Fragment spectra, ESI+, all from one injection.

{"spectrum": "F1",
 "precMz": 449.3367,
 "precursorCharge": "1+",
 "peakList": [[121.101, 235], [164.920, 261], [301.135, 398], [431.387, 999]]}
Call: Ion formula probably C26H45N2O4+. A better scan would help confirm this. It comes off at 11.0 min.

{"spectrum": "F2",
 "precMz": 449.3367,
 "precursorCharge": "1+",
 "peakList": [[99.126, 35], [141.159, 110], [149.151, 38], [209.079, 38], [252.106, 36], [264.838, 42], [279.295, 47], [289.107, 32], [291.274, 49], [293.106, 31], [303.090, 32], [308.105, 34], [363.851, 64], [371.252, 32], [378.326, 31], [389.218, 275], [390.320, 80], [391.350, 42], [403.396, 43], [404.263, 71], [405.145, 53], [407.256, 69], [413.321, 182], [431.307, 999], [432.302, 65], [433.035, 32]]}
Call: Ion formula probably C26H45N2O4+. A better scan would help confirm this. It comes off at 11.0 min.

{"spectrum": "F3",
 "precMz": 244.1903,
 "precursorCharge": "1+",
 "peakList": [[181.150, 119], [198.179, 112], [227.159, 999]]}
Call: Ion formula probably C13H26NO3+. Much of the strong signal is not assigned to this ion. It comes off at 10.3 min.

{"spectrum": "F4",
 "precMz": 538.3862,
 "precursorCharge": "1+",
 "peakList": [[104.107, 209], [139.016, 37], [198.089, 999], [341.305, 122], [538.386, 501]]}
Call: C27H57NO7P+; most likely C27H56NO7P as [M+H]+. No structure assigned. It comes off at 10.5 min.
Candidates, with the chance of each: CCCCCCCCCCCCCCCCOCC(COP(=O)([O-])OCCC[N+](C)(C)C)OC(C)=O as [M+H]+, p=7%; CCCCCCCCCCCCCCCCOCC(COP(=O)(OC)OCC[N+](C)(C)C)OC(C)=O as [M]+, p=4%; CCCCCCCCCCCCCCCCCC(=O)OCC(O)COP(=O)([O-])OCCC[N+](C)(C)C as [M+H]+, p=4%; something else, p=85%
Peak formulas, by exact mass: m/z 538.386 C27H57NO7P+ precursor; m/z 341.305 C21H41O3+ loss of C6H16NO4P; m/z 198.089 C6H17NO4P+; m/z 104.107 C5H14NO+

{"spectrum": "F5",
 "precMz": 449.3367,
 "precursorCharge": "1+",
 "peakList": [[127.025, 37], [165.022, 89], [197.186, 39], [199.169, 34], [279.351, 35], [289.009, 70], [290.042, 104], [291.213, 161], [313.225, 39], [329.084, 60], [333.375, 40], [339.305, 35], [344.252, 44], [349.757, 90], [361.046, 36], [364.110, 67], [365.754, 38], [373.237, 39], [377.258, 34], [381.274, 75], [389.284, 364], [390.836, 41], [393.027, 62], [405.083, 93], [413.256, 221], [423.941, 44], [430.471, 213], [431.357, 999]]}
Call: Ion formula probably C26H45N2O4+. A better scan would help confirm this. Much of the strong signal is not assigned to this ion. It comes off at 11.1 min.

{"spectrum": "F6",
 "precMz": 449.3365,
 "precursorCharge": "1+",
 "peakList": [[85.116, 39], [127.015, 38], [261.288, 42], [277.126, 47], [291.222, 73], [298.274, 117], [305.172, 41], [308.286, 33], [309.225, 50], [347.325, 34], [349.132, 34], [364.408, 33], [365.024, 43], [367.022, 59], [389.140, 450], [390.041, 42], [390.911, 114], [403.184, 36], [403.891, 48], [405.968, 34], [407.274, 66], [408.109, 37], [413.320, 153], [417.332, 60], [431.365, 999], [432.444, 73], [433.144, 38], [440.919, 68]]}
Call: Ion formula probably C26H45N2O4+. A better scan would help confirm this. Much of the strong signal is not assigned to this ion. It comes off at 11.4 min.

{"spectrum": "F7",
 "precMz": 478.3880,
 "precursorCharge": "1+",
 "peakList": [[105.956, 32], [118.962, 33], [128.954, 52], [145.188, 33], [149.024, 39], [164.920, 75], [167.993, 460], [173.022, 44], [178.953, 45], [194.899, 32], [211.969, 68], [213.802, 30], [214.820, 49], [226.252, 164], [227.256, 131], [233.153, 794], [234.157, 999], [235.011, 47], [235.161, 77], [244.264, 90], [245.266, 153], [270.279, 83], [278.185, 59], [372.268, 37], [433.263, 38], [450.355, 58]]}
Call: Ion formula probably C29H52NO4+. A better scan would help confirm this. It comes off at 11.5 min.

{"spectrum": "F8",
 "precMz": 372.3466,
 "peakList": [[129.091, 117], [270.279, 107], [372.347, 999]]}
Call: Ion formula probably C22H46NO3+. A better scan would help confirm this. It comes off at 10.7 min.
Peak formulas, by exact mass: m/z 372.347 C22H46NO3+ precursor; m/z 270.279 C17H36NO+ loss of C5H10O2; m/z 129.091 C7H13O2+

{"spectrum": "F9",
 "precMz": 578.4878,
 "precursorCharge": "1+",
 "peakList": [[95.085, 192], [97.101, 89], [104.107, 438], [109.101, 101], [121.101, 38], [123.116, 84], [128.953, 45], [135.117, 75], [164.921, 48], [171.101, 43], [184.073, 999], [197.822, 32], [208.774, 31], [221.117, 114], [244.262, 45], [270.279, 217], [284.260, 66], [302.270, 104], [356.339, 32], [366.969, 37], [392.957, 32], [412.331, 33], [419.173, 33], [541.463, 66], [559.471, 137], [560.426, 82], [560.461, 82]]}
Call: By mass alone: 135.117 C10H15+, 123.116 C9H15+, 109.101 C8H13+, 104.107 C5H14NO+, 97.101 C7H13+, 95.085 C7H11+. No formula scored well. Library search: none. It comes off at 11.3 min.

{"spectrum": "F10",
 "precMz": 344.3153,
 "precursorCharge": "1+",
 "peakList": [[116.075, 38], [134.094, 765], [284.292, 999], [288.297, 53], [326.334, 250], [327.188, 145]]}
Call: Ion formula probably C20H42NO3+. A better scan would help confirm this. It comes off at 10.9 min.

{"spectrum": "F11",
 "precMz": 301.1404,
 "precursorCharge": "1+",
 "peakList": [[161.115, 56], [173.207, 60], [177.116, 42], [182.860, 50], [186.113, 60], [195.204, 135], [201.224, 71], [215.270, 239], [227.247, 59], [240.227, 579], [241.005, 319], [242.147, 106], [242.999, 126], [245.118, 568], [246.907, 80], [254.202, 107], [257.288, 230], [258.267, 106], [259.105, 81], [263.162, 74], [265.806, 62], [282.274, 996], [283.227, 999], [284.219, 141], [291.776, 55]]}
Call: Ion formula probably C16H22NaO4+. It comes off at 10.2 min.

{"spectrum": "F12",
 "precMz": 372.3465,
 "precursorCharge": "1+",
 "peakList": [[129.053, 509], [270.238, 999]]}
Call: Ion formula probably C22H46NO3+. Much of the strong signal is not assigned to this ion. It comes off at 11.4 min.

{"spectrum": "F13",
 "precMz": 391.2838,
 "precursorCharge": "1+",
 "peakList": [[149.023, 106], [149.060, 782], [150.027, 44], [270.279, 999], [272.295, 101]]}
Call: Composition C24H39O4+; not identified further. A better scan would help confirm this. Much of the strong signal is not assigned to this ion. It comes off at 10.7 min.

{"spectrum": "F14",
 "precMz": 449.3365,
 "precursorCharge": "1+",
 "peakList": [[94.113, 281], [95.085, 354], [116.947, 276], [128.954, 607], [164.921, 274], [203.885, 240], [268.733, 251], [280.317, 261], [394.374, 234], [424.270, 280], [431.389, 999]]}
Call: Ion formula probably C26H45N2O4+. A better scan would help confirm this. It comes off at 10.8 min.

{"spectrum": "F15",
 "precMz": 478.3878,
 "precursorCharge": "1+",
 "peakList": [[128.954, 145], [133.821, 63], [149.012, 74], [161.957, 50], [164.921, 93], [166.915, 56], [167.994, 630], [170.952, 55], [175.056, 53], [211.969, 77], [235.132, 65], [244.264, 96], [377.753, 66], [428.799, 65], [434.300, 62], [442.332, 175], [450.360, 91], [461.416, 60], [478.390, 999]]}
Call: Ion formula probably C29H52NO4+. A better scan would help confirm this. It comes off at 11.2 min.

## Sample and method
Organism or sample type: Homo sapiens
Preparation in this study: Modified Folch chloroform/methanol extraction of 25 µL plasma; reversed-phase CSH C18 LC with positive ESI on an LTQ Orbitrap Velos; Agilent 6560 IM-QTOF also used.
Extract: modified Folch chloroform/methanol
Method: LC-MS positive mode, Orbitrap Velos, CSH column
Material: plasma
Title: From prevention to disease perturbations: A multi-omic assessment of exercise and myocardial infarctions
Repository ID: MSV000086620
